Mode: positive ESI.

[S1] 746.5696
138.0522, 8 | 184.0725, 100 | 185.0698, 7 | 204.0816, 10 | 207.0985, 6 | 283.2666, 6 | 339.2911, 6 | 341.3018, 8 "C21H41O3+" | 349.2655, 7 | 603.5328, 13 "C39H71O4+" | 603.6182, 8 | 604.5452, 10 | 605.5475, 48 "C39H73O4+" | 606.5573, 10 "C35H77NO4P+"
Call: Tentative composition C41H81NO8P+. Likely class: Glycerophospholipids. Confidence 0.81. Eluted at 7.4 min.

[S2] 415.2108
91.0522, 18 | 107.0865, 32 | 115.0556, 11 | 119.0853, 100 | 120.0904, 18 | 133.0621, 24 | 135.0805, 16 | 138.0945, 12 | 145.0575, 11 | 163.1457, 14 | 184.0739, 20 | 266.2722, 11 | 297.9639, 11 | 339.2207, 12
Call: Tentative composition C24H31O6+. This scan alone may not settle the call. Eluted at 5.7 min.

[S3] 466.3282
98.9865, 9 | 137.0962, 7 "C9H13O+" | 142.0275, 5 | 184.0711, 8 | 217.1211, 5 "C14H17O2+" | 267.1028, 5 | 294.3147, 100 "C20H40N+" | 295.3184, 16 | 312.3260, 25 "C20H42NO+" | 313.3285, 6 | 314.2288, 6 | 392.2896, 9 "C20H43NO4P+" | 448.3178, 7 "C23H47NO5P+" | 463.2982, 5
Call: Likely the lipid LPE O-18:1 (C23H48NO6P, [M+H]+). Confidence 0.81. Eluted at 7.5 min.

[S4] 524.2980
99.0446, 14 "C5H7O2+" | 104.1054, 20 "C5H14NO+" | 155.0068, 22 | 173.0204, 20 "C3H10O6P+" | 184.0723, 100 | 185.0744, 44 | 245.2270, 14 "C18H29+" | 253.0177, 16 | 263.2377, 15 "C18H31O+" | 337.2693, 18 | 339.2869, 79 "C21H39O3+" | 340.2899, 20 | 466.2095, 14 | 473.9332, 14
Call: Tentative composition C24H47NO9P+. This scan alone may not settle the call. Confidence 0.72. Eluted at 6.5 min.

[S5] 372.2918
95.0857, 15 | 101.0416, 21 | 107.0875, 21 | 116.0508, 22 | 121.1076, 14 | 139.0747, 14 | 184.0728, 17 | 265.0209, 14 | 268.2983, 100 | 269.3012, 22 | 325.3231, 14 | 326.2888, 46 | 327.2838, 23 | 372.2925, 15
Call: Precursor loses CH2O2 to 326.2888. Small ions: 95.0857 C7H11+. No formula scored well. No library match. Eluted at 8.6 min.

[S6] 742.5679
124.9994, 5 "C2H6O4P+" | 184.0728, 100 | 185.0774, 7 | 245.2204, 4 | 313.2693, 5 | 314.2769, 5 | 599.5093, 10 | 600.5057, 6 "C35H71NO4P+" | 603.5375, 13 | 604.5375, 10 "C35H75NO4P+" | 605.5496, 20 "C39H73O4+" | 606.5579, 5 "C35H77NO4P+" | 683.4971, 10 "C39H72O7P+" | 742.5696, 8 "C42H81NO7P+ precursor"
Call: Ion C42H81NO7P+, likely [M+H]+ of C42H80NO7P; structure open. Likely class: Glycerophospholipids. Confidence 0.81. Eluted at 9.0 min.

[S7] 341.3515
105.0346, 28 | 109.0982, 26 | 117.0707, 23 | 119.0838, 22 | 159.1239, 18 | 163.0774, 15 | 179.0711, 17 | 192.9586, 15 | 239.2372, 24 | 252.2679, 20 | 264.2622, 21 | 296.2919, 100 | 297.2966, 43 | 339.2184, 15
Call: No formula scored well. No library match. Eluted at 6.9 min.

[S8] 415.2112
95.0616, 7 | 99.0526, 8 | 104.0619, 23 "C8H8+•" | 107.0856, 13 "C8H11+" | 119.0853, 100 "C9H11+" | 120.0891, 12 | 123.1178, 7 | 133.0648, 9 "C9H9O+" | 135.0824, 15 | 138.1271, 9 | 156.0787, 7 | 173.0966, 8 "C12H13O+" | 223.1263, 7 | 272.9899, 8
Call: Ion C24H31O6+, likely [M+H]+ of C24H30O6; structure open. This scan alone may not settle the call. Confidence 0.75. Eluted at 5.8 min.
Chance of each structure: Dimethyldibenzylidene sorbitol, Cc1ccc(C2OC3COC(c4ccc(C)c(C)c4)OC3C(C(O)CO)O2)cc1C as [M+H]+ 0.11; COCC(Cc1ccc(OC)c(OC)c1)C(COC)Cc1cc(OC)c2c(c1)OCO2 as [M+H-H2O]+ 0.11; not listed 0.78

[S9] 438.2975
107.9427, 8 | 140.0676, 8 | 155.0115, 11 | 168.1112, 8 | 198.2158, 8 | 225.0664, 11 "C11H14O3P+" | 264.2676, 9 "C18H34N+" | 266.2843, 100 "C18H36N+" | 267.2856, 14 | 284.2928, 31 "C18H38NO+" | 285.2946, 10 | 339.2854, 9 | 364.2687, 18 | 421.2921, 16
Call: Tentative composition C21H45NO6P+. Confidence 0.70. Eluted at 6.9 min.

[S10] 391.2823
105.0725, 10 | 109.0995, 15 | 110.1054, 10 | 124.0878, 18 | 145.1026, 12 | 149.0222, 100 "C8H5O3+" | 149.1340, 14 | 150.0261, 24 | 169.0712, 11 | 180.9566, 17 | 184.0722, 23 | 191.0687, 14 "C11H11O3+" | 264.2706, 10 | 389.2377, 19
Call: Ion C24H39O4+, likely [M+H]+ of C24H38O4; structure open. Likely class: Benzene and substituted derivatives. Confidence 0.74. Eluted at 9.5 min.

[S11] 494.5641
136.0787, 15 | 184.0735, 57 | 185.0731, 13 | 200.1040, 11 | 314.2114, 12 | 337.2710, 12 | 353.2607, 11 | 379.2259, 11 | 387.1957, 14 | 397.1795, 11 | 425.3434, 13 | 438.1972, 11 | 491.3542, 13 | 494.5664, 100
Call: No formula scored well. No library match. Eluted at 6.1 min.

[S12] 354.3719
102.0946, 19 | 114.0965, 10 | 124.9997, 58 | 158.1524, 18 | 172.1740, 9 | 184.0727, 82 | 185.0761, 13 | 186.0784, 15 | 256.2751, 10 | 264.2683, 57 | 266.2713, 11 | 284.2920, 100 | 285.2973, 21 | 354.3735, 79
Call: No formula scored well. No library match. Eluted at 9.8 min.

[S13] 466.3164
149.1295, 25 | 158.0808, 48 "C7H12NO3+" | 159.1165, 31 "C12H15+" | 185.1323, 36 "C14H17+" | 209.1318, 42 "C16H17+" | 210.1338, 25 "C8H20NO5+" | 213.1617, 46 "C16H21+" | 225.1647, 25 | 227.1408, 35 "C16H19O+" | 227.1815, 58 | 319.2420, 57 "C24H31+" | 337.2498, 100 "C24H33O+" | 412.2853, 77 "C26H38NO3+" | 413.2819, 32
Call: Tentative composition C26H44NO6+. Likely class: Steroids and steroid derivatives. Confidence 0.90. Eluted at 5.3 min.

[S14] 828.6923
98.9873, 11 | 184.0710, 100 | 201.1261, 9 "C14H17O+" | 252.2627, 8 | 253.2741, 10 | 264.2622, 12 | 316.3152, 8 | 359.2079, 9 | 520.3285, 9 | 530.1465, 10 | 545.2338, 9 | 648.6246, 13 "C42H82NO3+" | 689.6571, 13 | 691.6595, 11
Call: A weak lead: SM 42:3;O2, C47H91N2O6P, [M+NH4]+. Confidence 0.53. Eluted at 6.0 min.

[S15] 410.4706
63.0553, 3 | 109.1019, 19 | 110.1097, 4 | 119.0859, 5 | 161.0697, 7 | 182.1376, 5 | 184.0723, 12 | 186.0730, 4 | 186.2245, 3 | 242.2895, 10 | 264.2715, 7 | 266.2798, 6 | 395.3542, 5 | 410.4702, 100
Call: Small ions: 119.0859 C9H11+, 109.1019 C8H13+. No formula scored well. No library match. Eluted at 9.5 min.

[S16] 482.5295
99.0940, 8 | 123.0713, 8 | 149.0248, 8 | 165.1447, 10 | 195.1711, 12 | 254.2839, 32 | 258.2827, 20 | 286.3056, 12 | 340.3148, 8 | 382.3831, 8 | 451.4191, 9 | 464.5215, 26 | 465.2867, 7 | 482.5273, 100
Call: Precursor loses H2O to 464.5215. No formula scored well. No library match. Eluted at 8.3 min.

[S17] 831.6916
109.1024, 7 | 184.0718, 100 | 186.2064, 7 | 264.2620, 25 | 330.2399, 8 "C21H32NO2+" | 386.3981, 9 "C24H52NO2+" | 428.2306, 8 | 505.9186, 8 | 507.0908, 8 | 518.3124, 9 | 619.6239, 8 | 631.6184, 8 "C46H79+" | 649.6215, 16 | 685.4750, 8
Call: A weak lead: SM 42:0;O4, C47H97N2O8P, [M+H-H2O]+. Confidence 0.57. Eluted at 6.1 min.

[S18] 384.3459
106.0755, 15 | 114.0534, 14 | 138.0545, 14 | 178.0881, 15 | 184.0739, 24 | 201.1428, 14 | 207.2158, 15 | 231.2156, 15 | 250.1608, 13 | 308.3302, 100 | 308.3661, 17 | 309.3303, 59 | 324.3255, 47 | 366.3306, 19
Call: Ion formula C23H46NO3+; adduct and structure open. Much of the strong signal is not assigned to this ion. Eluted at 8.1 min.

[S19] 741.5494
184.0719, 100 | 185.0747, 12 | 186.0771, 7 | 313.2737, 9 | 381.2950, 53 | 382.2999, 13 | 385.2338, 10 | 558.4841, 6 "C36H64NO3+" | 603.5318, 22 | 604.5361, 7 | 682.4800, 9 "C38H69NO7P+" | 683.4875, 6 | 739.5873, 6 | 741.5472, 9 "C41H78N2O7P+ precursor"
Call: Likely the lipid SM 36:4;O3 (C41H77N2O7P, [M+H]+). Confidence 0.74. Eluted at 8.8 min.

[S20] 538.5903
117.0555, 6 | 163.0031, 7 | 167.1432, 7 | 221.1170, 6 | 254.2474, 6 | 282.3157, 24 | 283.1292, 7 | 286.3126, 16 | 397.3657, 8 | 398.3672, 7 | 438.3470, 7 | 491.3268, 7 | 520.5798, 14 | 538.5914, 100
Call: Precursor loses H2O to 520.5798. Small ions: 167.1432 C11H19O+. No formula scored well. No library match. Eluted at 8.9 min.

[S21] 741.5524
184.0718, 100 | 185.0772, 13 | 381.2994, 13 | 382.3064, 6 | 558.4836, 7 "C36H64NO3+" | 599.5034, 8 | 600.5359, 6 "C39H70NO3+" | 603.5338, 23 | 604.5392, 7 | 605.5472, 9 | 681.5001, 6 | 682.4760, 10 "C38H69NO7P+" | 683.4931, 7 | 741.5552, 7 "C41H78N2O7P+ precursor"
Call: Tentative composition C41H78N2O7P+. Confidence 0.64. Eluted at 8.4 min.

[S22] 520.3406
97.1016, 10 "C7H13+" | 111.1341, 10 | 112.0518, 10 | 154.9778, 10 | 184.0712, 100 | 185.0743, 11 | 257.9969, 12 | 268.2607, 9 "C17H34NO+" | 274.9704, 10 | 337.2819, 9 | 339.2872, 17 "C21H39O3+" | 394.0712, 9 | 404.8344, 13 | 458.3491, 9
Call: Likely the lipid LPC 18:2 (C26H50NO7P, [M+H]+). This scan alone may not settle the call. Confidence 0.71. Eluted at 6.3 min.

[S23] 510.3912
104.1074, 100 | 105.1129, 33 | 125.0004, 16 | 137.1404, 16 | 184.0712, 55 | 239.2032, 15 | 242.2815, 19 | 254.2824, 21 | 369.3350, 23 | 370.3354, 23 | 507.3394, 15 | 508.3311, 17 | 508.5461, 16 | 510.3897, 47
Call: Tentative composition C26H57NO6P+. Eluted at 7.5 min.

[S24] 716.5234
95.0846, 4 | 109.1012, 12 "C8H13+" | 184.0723, 100 | 185.0775, 14 | 191.1746, 4 | 239.2336, 6 | 311.2505, 4 | 393.3702, 5 "C26H49O2+" | 575.5046, 13 "C37H67O4+" | 576.5136, 4 | 577.5157, 32 "C37H69O4+" | 578.5231, 10 | 579.5279, 5 | 714.5359, 4
Call: Tentative composition C39H75NO8P+. This scan alone may not settle the call. Confidence 0.67. Eluted at 9.5 min.

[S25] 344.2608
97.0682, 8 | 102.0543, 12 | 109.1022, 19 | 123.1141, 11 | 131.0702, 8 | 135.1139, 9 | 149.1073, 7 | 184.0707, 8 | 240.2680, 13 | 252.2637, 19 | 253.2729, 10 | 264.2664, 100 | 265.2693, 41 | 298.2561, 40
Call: Precursor loses CH2O2 to 298.2561. Small ions: 102.0543 C4H8NO2+. No formula scored well. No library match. Eluted at 7.3 min.

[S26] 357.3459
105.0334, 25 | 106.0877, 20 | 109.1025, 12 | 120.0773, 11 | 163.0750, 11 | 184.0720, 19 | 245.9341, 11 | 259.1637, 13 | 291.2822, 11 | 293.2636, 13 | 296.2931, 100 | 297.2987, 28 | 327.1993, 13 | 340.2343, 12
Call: Tentative composition C21H45N2O2+. Much of the strong signal is not assigned to this ion. Eluted at 6.9 min.

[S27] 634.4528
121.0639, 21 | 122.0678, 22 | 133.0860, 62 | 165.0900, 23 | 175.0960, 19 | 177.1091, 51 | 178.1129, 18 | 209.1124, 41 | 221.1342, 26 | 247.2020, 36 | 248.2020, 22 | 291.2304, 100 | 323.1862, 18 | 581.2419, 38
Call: Small ions: 133.0860 C6H13O3+. No formula scored well. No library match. Eluted at 7.2 min.

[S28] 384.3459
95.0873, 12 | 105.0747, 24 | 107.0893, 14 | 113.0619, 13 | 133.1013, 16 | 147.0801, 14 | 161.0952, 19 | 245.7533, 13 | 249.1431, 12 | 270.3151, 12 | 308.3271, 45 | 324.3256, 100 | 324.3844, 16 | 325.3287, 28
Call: Ion formula C23H46NO3+; adduct and structure open. Much of the strong signal is not assigned to this ion. Eluted at 7.7 min.

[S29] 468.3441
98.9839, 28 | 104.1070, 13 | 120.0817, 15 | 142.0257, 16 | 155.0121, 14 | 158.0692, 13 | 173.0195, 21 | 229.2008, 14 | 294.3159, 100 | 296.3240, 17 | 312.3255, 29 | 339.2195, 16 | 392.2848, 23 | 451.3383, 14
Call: Tentative composition C30H46NO3+. This scan alone may not settle the call. Much of the strong signal is not assigned to this ion. Eluted at 7.4 min.

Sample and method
Species: Homo sapiens
MS platform: maXis
Sample metadata: clinical group: cystic fibrosis; treatment: culture in medium at set pH; material: cystic fibrosis sputum; dose: pH 7.5
Data set: WinCF pH Experiment Dec 2015
